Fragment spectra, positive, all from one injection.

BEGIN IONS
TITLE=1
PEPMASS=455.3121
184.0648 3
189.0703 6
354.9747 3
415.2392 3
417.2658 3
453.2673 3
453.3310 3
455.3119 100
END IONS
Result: The ion is C29H43O4+. This scan alone may not settle the call. RT = 6.5 min

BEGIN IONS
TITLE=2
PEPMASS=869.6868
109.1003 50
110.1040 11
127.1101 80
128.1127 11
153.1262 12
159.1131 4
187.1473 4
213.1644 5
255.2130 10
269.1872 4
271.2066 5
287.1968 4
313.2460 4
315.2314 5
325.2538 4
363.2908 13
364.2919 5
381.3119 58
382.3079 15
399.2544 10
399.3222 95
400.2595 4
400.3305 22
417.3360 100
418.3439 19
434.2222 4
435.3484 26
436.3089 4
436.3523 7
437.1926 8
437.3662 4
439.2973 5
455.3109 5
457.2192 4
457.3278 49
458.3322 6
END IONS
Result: Tentative composition C54H93O8+. Another ion of the same compound would help confirm this. RT = 6.7 min.
Annotated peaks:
  109.1003: C8H13+
  127.1101: C8H15O+
  153.1262: C10H17O+
  213.1644: C16H21+
  269.1872: C19H25O+
  271.2066: C19H27O+
  287.1968: C19H27O2+
  315.2314: C21H31O2+
  363.2908: C23H39O3+
  381.3119: C27H41O+
  399.2544: C25H35O4+
  399.3222: C27H43O2+
  417.3360: C27H45O3+
  435.3484: C27H47O4+
  439.2973: C32H39O+
  455.3109: C29H43O4+
  457.3278: C29H45O4+

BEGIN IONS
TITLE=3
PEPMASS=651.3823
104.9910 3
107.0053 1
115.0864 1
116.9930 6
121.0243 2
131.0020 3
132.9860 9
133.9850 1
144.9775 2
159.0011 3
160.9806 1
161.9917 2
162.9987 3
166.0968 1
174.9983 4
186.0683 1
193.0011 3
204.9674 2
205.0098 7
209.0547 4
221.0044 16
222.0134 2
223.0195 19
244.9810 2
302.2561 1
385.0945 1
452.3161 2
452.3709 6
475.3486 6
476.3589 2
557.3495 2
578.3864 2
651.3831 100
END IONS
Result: Neutral losses: C6H8O6 to 475.3486. By mass alone: 115.0864 C5H11N2O+. RT = 8.1 min

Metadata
Source given for the study: animalia
MS platform: maXis
Preparation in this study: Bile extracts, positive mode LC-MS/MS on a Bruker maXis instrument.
Material: bile
Method: positive mode LC-MS/MS, maXis
Study: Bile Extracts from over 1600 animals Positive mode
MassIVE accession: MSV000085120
